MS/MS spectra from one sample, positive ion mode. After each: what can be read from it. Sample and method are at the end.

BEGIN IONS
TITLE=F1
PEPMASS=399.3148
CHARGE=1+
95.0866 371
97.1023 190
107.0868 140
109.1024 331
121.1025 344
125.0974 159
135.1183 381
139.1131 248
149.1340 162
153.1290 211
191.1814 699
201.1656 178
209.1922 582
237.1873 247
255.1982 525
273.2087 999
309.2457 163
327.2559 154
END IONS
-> Ion formula probably C23H43O5+. tR 18.5 min.
Fragment ions: 95.0866 = C7H11+; 97.1023 = C7H13+; 107.0868 = C8H11+; 109.1024 = C8H13+; 121.1025 = C9H13+; 125.0974 = C8H13O+; 135.1183 = C10H15+; 139.1131 = C9H15O+; 149.1340 = C11H17+; 153.1290 = C10H17O+; 191.1814 = C14H23+; 201.1656 = C15H21+; 209.1922 = C14H25O+; 237.1873 = C15H25O2+; 255.1982 = C15H27O3+; 273.2087 = C15H29O4+; 309.2457 = C19H33O3+ loss of C4H10O2; 327.2559 = C19H35O4+ loss of C4H8O

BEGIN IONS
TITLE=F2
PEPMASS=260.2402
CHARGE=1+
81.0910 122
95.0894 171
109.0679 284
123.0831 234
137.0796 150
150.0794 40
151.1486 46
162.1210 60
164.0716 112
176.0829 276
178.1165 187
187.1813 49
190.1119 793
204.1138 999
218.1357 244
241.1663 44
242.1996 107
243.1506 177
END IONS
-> The ion is C18H30N+. A better scan would help confirm this. Much of the strong signal is not assigned to this ion. tR 18.8 min.

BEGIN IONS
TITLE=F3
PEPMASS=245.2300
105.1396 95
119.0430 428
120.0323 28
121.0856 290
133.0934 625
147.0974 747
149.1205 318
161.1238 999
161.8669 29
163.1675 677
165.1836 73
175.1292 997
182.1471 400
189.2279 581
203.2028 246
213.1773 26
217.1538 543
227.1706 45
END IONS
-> Ion formula probably C18H29+. A better scan would help confirm this. Much of the strong signal is not assigned to this ion. tR 19.0 min.

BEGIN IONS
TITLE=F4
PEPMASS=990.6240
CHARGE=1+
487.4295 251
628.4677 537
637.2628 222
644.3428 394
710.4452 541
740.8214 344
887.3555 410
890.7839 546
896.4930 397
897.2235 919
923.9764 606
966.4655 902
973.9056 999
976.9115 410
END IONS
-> Ion formula probably C58H90NO8P2+. Another ion of the same compound would help confirm this. Much of the strong signal is not assigned to this ion. tR 19.3 min.

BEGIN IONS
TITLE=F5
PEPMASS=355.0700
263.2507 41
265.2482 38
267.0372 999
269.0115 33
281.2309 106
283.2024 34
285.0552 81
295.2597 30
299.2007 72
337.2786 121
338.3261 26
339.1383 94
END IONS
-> Reads as inorganic or metal-containing ion. A better scan would help confirm this. tR 19.6 min.

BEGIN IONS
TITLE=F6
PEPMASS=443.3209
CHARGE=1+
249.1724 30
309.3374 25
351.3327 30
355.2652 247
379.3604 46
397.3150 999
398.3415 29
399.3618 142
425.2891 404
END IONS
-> C28H43O4+; most likely C28H42O4 as [M+H]+. No structure assigned. A better scan would help confirm this. tR 19.9 min.
Fragment ions: 355.2652 = C24H35O2+ loss of C4H8O2; 397.3150 = C27H41O2+ loss of CH2O2

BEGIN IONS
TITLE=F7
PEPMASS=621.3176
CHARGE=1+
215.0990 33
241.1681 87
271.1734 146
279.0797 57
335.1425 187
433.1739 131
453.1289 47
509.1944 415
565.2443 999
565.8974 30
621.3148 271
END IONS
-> The ion is C33H51O7P2+. A better scan would help confirm this. tR 20.1 min.

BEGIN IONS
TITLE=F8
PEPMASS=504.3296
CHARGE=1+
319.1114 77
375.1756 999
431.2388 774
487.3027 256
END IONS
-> Ion formula probably C29H47NO4P+. tR 20.1 min.
Structure candidates for C29H43O4P [M+NH4]+, most likely first: CC(C)(C)c1cc2c(c(C(C)(C)C)c1)OP(=O)(O)Oc1c(cc(C(C)(C)C)cc1C(C)(C)C)C2: 47%; something else: 53%
Fragment ions: 319.1114 = C17H20O4P+; 375.1756 = C21H28O4P+; 431.2388 = C25H36O4P+ loss of C4H11N; 487.3027 = C29H44O4P+ loss of NH3

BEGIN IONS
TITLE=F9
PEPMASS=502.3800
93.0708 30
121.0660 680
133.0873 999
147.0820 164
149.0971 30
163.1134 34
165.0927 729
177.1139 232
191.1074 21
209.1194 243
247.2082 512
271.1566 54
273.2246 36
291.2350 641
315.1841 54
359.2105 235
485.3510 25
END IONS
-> [M+NH4]+ of C27H48O7; a weak lead is CCCCCCCCCc1ccc(OCCOCCOCCOCCOCCOCCO)cc1 or something close to it. tR 20.2 min.
Structure candidates for C27H48O7 [M+NH4]+, most likely first: CCCCCCCCCc1ccc(OCCOCCOCCOCCOCCOCCO)cc1: 37%; CCCCCCC(C)(C)c1ccc(OCCOCCOCCOCCOCCOCCO)cc1: 29%; CCC(C)CCC(CC)c1ccc(OCCOCCOCCOCCOCCOCCO)cc1: 4%; something else: 30%
Fragment ions: 121.0660 = C8H9O+; 147.0820 = C10H11O+; 165.0927 = C10H13O2+; 209.1194 = C12H17O3+; 247.2082 = C17H27O+; 271.1566 = C14H23O5+; 315.1841 = C16H27O6+; 359.2105 = C18H31O7+

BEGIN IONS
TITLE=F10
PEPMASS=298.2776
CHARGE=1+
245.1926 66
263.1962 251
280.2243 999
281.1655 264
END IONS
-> Ion formula probably C18H36NO2+. Much of the strong signal is not assigned to this ion. tR 20.6 min.

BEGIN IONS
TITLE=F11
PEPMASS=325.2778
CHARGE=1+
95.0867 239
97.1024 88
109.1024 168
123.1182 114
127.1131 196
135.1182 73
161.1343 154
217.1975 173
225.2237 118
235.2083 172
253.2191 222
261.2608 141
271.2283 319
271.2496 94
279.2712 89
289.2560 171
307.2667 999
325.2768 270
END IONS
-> C20H37O3+; most likely C20H36O3 as [M+H]+. No structure assigned. A better scan would help confirm this. tR 20.7 min.
Fragment ions: 95.0867 = C7H11+; 97.1024 = C7H13+; 109.1024 = C8H13+; 123.1182 = C9H15+; 127.1131 = C8H15O+; 135.1182 = C10H15+; 161.1343 = C12H17+; 225.2237 = C15H29O+; 235.2083 = C16H27O+ loss of C4H10O2; 253.2191 = C16H29O2+ loss of C4H8O; 261.2608 = C19H33+ loss of CH2O2 + H2O; 271.2283 = C16H31O3+ loss of C4H6; 279.2712 = C19H35O+ loss of CH2O2; 289.2560 = C20H33O+ loss of 2 H2O; 307.2667 = C20H35O2+ loss of H2O; 325.2768 = precursor

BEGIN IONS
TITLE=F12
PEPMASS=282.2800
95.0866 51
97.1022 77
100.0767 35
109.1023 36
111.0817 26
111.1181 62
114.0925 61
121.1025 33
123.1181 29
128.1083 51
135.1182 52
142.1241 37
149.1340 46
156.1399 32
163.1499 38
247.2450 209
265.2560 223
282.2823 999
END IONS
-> A weak lead: FA 18:1 amide, C18H35NO, [M+H]+. tR 20.8 min.
Fragment ions: 95.0866 = C7H11+; 97.1022 = C7H13+; 100.0767 = C5H10NO+; 109.1023 = C8H13+; 111.0817 = C7H11O+; 111.1181 = C8H15+; 114.0925 = C6H12NO+; 121.1025 = C9H13+; 123.1181 = C9H15+; 128.1083 = C7H14NO+; 135.1182 = C10H15+; 142.1241 = C8H16NO+; 149.1340 = C11H17+; 156.1399 = C9H18NO+; 247.2450 = C18H31+ loss of H2O + NH3; 265.2560 = C18H33O+ loss of NH3; 282.2823 = precursor

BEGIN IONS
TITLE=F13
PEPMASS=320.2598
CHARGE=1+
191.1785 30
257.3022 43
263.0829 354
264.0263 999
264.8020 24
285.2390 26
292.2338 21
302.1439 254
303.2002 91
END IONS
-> Ion formula probably C18H35NNaO2+. Another ion of the same compound would help confirm this. Much of the strong signal is not assigned to this ion. tR 20.9 min.

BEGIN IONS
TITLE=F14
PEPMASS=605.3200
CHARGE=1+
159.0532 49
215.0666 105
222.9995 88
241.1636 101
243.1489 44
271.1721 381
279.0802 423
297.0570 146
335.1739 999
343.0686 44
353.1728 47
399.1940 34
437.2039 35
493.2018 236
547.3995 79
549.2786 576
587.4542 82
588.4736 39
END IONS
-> [M+H]+ of C33H50O6P2, probably Bis (2,4-di-tert-butylphenyl) pentaerythritol diphosphite, CC(C)(C)c1ccc(OP2OCC3(CO2)COP(Oc2ccc(C(C)(C)C)cc2C(C)(C)C)OC3)c(C(C)(C)C)c1. A better scan would help confirm this. tR 21.2 min.
Structure candidates for C33H50O6P2 [M+H]+, most likely first: Bis (2,4-di-tert-butylphenyl) pentaerythritol diphosphite, CC(C)(C)c1ccc(OP2OCC3(CO2)COP(Oc2ccc(C(C)(C)C)cc2C(C)(C)C)OC3)c(C(C)(C)C)c1: 73%; something else: 27%
Fragment ions: 241.1636 = C17H21O+

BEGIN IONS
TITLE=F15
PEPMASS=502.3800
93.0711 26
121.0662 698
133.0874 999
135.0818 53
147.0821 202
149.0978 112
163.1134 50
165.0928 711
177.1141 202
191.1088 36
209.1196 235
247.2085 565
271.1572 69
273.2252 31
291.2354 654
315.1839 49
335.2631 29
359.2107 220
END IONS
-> [M+NH4]+ of C27H48O7; a weak lead is CCCCCCCCCc1ccc(OCCOCCOCCOCCOCCOCCO)cc1 or something close to it. tR 21.2 min.
Structure candidates for C27H48O7 [M+NH4]+, most likely first: CCCCCCCCCc1ccc(OCCOCCOCCOCCOCCOCCO)cc1: 37%; CCCCCCC(C)(C)c1ccc(OCCOCCOCCOCCOCCOCCO)cc1: 29%; CCC(C)CCC(CC)c1ccc(OCCOCCOCCOCCOCCOCCO)cc1: 4%; something else: 30%
Fragment ions: 121.0662 = C8H9O+; 135.0818 = C9H11O+; 147.0821 = C10H11O+; 149.0978 = C10H13O+; 163.1134 = C11H15O+; 165.0928 = C10H13O2+; 209.1196 = C12H17O3+; 247.2085 = C17H27O+; 271.1572 = C14H23O5+; 315.1839 = C16H27O6+; 359.2107 = C18H31O7+

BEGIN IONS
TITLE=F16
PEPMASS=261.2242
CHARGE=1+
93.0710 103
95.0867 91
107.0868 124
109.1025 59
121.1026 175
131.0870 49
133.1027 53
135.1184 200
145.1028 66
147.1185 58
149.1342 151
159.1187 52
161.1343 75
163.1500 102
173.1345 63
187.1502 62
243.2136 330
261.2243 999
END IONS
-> A weak lead: FA 18:3, C18H30O2, [M+H-H2O]+. tR 21.7 min.
Fragment ions: 93.0710 = C7H9+; 95.0867 = C7H11+; 107.0868 = C8H11+; 109.1025 = C8H13+; 121.1026 = C9H13+; 131.0870 = C10H11+; 133.1027 = C10H13+; 135.1184 = C10H15+; 145.1028 = C11H13+; 147.1185 = C11H15+; 149.1342 = C11H17+; 159.1187 = C12H15+; 161.1343 = C12H17+; 163.1500 = C12H19+ loss of C6H10O; 173.1345 = C13H17+ loss of C5H12O; 187.1502 = C14H19+ loss of C4H10O; 243.2136 = C18H27+ loss of H2O; 261.2243 = precursor

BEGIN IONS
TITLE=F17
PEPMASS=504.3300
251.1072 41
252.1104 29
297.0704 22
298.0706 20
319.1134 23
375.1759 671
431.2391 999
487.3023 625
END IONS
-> Ion formula probably C29H47NO4P+. tR 22.2 min.
Structure candidates for C29H43O4P [M+NH4]+, most likely first: CC(C)(C)c1cc2c(c(C(C)(C)C)c1)OP(=O)(O)Oc1c(cc(C(C)(C)C)cc1C(C)(C)C)C2: 47%; something else: 53%
Fragment ions: 375.1759 = C21H28O4P+; 431.2391 = C25H36O4P+ loss of C4H11N; 487.3023 = C29H44O4P+ loss of NH3

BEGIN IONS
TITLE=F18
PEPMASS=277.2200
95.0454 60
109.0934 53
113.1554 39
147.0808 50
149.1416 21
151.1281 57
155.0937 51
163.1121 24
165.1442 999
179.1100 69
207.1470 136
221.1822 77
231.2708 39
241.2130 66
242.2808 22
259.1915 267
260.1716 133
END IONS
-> Ion formula probably C18H29O2+. A better scan would help confirm this. Much of the strong signal is not assigned to this ion. tR 22.3 min.

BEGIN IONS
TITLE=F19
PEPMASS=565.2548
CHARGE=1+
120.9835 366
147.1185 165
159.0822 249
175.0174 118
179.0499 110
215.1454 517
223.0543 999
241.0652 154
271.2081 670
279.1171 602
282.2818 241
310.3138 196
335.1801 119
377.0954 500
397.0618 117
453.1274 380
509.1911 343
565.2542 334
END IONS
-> Ion formula probably C29H43O7P2+. tR 22.7 min.
Fragment ions: 147.1185 = C11H15+; 159.0822 = C11H11O+; 175.0174 = C6H8O4P+; 215.1454 = C15H19O+; 271.2081 = C19H27O+; 377.0954 = C15H23O7P2+; 397.0618 = C17H19O7P2+; 453.1274 = C21H27O7P2+; 509.1911 = C25H35O7P2+ loss of C4H8; 565.2542 = precursor

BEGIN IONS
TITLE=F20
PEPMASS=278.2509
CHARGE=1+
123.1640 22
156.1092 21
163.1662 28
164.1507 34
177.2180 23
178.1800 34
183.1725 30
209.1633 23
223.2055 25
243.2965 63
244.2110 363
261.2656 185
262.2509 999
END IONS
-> Ion formula probably C18H32NO+. A better scan would help confirm this. tR 22.8 min.

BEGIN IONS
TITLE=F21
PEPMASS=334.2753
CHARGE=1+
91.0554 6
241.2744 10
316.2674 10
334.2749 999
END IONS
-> Ion formula probably C21H36NO2+. tR 23.2 min.
Fragment ions: 91.0554 = C7H7+; 316.2674 = C21H34NO+ loss of H2O; 334.2749 = precursor

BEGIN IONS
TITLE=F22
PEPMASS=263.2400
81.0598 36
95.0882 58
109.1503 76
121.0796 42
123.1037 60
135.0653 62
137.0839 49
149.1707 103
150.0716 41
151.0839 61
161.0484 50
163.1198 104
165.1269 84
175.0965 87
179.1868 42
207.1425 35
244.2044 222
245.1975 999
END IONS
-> Ion formula probably C18H31O+. A better scan would help confirm this. Much of the strong signal is not assigned to this ion. tR 23.3 min.

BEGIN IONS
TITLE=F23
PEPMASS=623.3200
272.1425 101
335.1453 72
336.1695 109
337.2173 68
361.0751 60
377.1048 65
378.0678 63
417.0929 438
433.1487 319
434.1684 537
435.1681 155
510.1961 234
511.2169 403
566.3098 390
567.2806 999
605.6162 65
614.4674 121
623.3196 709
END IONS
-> Ion formula probably C33H51O7P2+. What was isolated is the M+2 isotope of that ion. tR 23.5 min.

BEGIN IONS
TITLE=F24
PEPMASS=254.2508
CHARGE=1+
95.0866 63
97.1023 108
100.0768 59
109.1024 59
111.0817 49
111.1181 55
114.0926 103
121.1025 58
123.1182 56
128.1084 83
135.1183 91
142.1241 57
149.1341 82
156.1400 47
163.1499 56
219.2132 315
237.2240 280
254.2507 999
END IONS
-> C16H32NO+; most likely C16H31NO as [M+H]+. No structure assigned. A better scan would help confirm this. tR 23.6 min.
Fragment ions: 95.0866 = C7H11+; 97.1023 = C7H13+; 100.0768 = C5H10NO+; 109.1024 = C8H13+; 111.0817 = C7H11O+; 111.1181 = C8H15+; 114.0926 = C6H12NO+; 121.1025 = C9H13+; 123.1182 = C9H15+; 128.1084 = C7H14NO+; 135.1183 = C10H15+; 142.1241 = C8H16NO+; 156.1400 = C9H18NO+ loss of C7H14; 219.2132 = C16H27+ loss of H2O + NH3; 237.2240 = C16H29O+ loss of NH3; 254.2507 = precursor

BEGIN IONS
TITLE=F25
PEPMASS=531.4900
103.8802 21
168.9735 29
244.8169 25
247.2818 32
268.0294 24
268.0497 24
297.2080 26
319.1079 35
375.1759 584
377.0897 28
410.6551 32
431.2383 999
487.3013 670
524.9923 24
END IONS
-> Ion formula probably C34H63N2O2+. Another ion of the same compound would help confirm this. Much of the strong signal is not assigned to this ion. tR 23.7 min.

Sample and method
Source: Mus musculus
Instrument: LTQ Orbitrap Velos
Preparation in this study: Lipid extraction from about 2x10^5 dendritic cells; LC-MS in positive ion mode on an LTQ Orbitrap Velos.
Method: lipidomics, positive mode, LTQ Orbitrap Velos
Time: 0 h
Material: dendritic cells
Treatment: untreated
Dataset: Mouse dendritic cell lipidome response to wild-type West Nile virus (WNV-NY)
